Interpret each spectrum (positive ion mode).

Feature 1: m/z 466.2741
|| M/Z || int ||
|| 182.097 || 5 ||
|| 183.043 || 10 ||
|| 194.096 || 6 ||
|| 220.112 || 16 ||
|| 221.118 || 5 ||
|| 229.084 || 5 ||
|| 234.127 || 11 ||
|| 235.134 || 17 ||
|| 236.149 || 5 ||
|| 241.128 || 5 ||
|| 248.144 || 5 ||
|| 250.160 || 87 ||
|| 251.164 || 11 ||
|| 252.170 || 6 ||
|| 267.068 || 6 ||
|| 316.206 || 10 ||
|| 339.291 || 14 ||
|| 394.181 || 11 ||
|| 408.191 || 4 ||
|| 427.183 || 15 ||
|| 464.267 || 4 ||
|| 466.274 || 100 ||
Candidate ion formulas, none certain: C24H40N3O4S+ (score 0.11, explains 78%). Eluted at 9.1 min.

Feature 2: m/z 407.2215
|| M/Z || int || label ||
|| 107.086 || 1 ||  ||
|| 135.118 || 2 ||  ||
|| 161.132 || 2 ||  ||
|| 175.041 || 2 ||  ||
|| 189.059 || 3 ||  ||
|| 203.028 || 2 ||  ||
|| 203.074 || 1 ||  ||
|| 230.062 || 1 ||  ||
|| 245.081 || 63 || C14H13O4+ ||
|| 246.087 || 5 ||  ||
|| 247.096 || 3 || C14H15O4+ ||
|| 295.131 || 1 ||  ||
|| 308.098 || 2 ||  ||
|| 337.204 || 1 ||  ||
|| 338.209 || 3 ||  ||
|| 351.172 || 2 ||  ||
|| 391.344 || 1 ||  ||
|| 405.139 || 2 ||  ||
|| 405.196 || 1 ||  ||
|| 405.247 || 2 ||  ||
|| 407.221 || 100 || precursor ||
Ion formula probably C26H31O4+. Confidence 0.64. Eluted at 9.5 min.

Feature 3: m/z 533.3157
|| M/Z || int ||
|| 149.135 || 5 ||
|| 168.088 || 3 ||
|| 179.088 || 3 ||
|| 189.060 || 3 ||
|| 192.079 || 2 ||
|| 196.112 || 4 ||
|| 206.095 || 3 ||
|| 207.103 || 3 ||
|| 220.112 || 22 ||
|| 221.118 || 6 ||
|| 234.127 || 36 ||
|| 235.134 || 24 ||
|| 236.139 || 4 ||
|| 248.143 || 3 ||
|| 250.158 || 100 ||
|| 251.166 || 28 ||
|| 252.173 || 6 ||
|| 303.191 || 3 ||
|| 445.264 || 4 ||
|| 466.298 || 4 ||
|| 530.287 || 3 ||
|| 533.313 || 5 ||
Candidate ion formulas, none certain: C28H45N4O4S+ (score 0.13, explains 88%). Eluted at 9.7 min.

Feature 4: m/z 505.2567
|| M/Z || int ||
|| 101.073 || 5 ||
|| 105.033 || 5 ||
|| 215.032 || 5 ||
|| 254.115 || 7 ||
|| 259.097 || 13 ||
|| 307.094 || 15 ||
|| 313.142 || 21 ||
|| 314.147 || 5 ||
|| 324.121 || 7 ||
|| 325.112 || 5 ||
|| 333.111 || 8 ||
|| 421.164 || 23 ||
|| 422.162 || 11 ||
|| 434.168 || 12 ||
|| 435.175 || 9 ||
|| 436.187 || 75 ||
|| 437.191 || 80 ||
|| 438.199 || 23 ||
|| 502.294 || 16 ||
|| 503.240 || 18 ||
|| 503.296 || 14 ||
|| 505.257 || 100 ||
Ion formula probably C29H38NaO6+. Eluted at 9.8 min.

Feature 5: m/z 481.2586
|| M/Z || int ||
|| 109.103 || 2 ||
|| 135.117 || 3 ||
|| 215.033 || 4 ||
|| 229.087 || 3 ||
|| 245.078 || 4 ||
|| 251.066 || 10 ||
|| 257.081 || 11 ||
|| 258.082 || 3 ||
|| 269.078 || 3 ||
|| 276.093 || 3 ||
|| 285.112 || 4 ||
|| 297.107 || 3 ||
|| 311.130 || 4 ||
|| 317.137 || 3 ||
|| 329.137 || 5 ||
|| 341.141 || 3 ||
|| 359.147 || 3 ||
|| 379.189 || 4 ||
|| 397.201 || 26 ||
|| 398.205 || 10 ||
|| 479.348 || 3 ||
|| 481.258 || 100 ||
By mass alone: 135.117 C10H15+. Eluted at 10.0 min.

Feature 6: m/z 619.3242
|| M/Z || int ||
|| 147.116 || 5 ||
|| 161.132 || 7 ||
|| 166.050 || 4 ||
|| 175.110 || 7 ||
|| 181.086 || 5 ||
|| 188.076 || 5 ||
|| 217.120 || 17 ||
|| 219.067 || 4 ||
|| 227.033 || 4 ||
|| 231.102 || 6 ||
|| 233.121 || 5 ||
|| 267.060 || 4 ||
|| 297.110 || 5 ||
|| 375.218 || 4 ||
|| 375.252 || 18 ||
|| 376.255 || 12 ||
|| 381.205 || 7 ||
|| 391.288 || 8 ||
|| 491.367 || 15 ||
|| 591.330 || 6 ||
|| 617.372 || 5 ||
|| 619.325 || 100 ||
Neutral losses: CO to 591.330. By mass alone: 161.132 C12H17+. Eluted at 10.2 min.

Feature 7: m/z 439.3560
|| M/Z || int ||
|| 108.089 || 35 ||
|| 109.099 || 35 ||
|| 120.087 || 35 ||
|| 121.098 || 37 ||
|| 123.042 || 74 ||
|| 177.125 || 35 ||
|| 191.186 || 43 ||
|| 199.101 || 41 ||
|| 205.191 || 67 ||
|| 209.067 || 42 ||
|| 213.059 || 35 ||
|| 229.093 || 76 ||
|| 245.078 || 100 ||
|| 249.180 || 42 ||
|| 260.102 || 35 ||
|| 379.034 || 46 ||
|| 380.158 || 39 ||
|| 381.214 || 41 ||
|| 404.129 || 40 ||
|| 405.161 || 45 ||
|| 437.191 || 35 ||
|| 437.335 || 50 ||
Ion formula probably C30H47O2+. A better scan would help confirm this. Much of the strong signal is not assigned to this ion. Eluted at 10.5 min.

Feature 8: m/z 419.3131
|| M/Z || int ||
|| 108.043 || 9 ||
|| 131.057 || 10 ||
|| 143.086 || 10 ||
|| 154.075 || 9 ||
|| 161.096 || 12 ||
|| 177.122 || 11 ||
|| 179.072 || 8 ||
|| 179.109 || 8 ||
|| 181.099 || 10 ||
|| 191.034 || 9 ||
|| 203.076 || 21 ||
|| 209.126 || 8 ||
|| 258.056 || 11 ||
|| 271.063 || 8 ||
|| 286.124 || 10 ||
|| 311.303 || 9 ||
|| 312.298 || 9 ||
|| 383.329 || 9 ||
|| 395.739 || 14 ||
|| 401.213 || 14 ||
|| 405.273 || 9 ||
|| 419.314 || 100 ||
By mass alone: 143.086 C11H11+. Eluted at 11.0 min.

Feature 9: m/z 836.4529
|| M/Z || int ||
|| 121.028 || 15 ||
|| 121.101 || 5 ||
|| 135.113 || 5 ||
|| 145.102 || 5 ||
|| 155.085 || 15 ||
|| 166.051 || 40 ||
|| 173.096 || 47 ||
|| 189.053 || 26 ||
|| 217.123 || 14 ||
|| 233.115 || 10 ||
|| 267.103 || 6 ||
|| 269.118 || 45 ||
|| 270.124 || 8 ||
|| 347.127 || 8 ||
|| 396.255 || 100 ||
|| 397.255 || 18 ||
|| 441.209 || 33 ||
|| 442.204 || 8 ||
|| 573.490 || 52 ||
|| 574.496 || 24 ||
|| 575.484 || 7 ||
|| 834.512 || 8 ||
By mass alone: 155.085 C12H11+, 135.113 C5H15N2O2+, 121.101 C9H13+. Eluted at 11.5 min.

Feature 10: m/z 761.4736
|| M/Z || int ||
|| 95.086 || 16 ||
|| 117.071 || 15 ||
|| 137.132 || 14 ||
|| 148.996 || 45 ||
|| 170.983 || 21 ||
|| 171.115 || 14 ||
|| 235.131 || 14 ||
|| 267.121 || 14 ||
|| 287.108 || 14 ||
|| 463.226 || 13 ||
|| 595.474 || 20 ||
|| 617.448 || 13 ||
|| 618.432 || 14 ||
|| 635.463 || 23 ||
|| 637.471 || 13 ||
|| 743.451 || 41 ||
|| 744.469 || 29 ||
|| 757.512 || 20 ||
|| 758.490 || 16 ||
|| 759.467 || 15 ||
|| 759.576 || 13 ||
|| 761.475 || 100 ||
By mass alone: 137.132 C10H17+, 95.086 C7H11+. Eluted at 13.3 min.

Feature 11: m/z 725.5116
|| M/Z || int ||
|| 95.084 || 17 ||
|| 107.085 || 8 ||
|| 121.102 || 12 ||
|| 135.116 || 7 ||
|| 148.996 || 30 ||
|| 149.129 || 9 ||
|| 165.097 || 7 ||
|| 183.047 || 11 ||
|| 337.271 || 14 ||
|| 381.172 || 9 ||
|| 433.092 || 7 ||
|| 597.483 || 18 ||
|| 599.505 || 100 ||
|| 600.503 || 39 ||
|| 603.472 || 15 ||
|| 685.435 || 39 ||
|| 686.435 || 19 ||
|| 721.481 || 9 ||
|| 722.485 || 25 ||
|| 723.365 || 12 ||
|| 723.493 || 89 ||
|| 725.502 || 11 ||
C41H74O8P+; most likely C41H73O8P as [M+H]+. No structure assigned. Eluted at 13.6 min.

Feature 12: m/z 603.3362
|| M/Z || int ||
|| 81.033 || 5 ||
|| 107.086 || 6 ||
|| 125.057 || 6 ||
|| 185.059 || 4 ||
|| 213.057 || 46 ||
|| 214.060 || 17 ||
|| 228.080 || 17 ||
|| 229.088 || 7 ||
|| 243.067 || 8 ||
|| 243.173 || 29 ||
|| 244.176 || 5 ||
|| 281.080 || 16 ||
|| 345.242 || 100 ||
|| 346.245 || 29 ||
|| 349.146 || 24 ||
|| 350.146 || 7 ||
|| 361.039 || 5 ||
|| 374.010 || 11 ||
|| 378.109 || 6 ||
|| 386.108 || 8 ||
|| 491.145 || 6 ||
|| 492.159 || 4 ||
By mass alone: 107.086 C8H11+, 81.033 C5H5O+. Eluted at 15.0 min.

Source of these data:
Organism: Citrus sinensis
MS platform: maXis 4G
Preparation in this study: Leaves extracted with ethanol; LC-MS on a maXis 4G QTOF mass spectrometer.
Method: maXis 4G LC-MS
Extract: ethanol
Material: leaf
Project: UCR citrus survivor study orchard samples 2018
